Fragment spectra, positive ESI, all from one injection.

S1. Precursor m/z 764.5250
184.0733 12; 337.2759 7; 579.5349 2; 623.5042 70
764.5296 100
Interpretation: The ion is C43H75NO8P+. Eluted at 6.0 min.

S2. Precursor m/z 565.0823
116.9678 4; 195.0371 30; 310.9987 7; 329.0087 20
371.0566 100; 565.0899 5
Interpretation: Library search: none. Tentative formulas, best first: C27H22N2O8PS+ 0.09. Eluted at 7.4 min.

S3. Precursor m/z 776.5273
125.0016 2; 184.0726 58 "C10H11NNaO+"; 185.0745 4; 207.0419 2
281.0475 2; 297.0896 3; 355.0707 14; 371.0994 15
429.0874 11; 445.2226 4; 477.3564 4; 503.1259 2
593.4536 5; 716.4685 16 "C39H68NNaO7P+ (loss of C3H8O)"; 717.4305 3; 717.4929 9 "C42H70O7P+ (loss of H6NNaO)"
741.1875 7; 758.6223 3; 774.0212 4; 774.1124 8
776.5210 100 "C42H76NNaO8P+ (precursor)"
Interpretation: Ion formula probably C42H76NNaO8P+. This scan alone may not settle the call. Eluted at 5.3 min.

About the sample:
Organism listed for the study: Homo sapiens/Rattus norvegicus
Method: QTOF positive mode
Project: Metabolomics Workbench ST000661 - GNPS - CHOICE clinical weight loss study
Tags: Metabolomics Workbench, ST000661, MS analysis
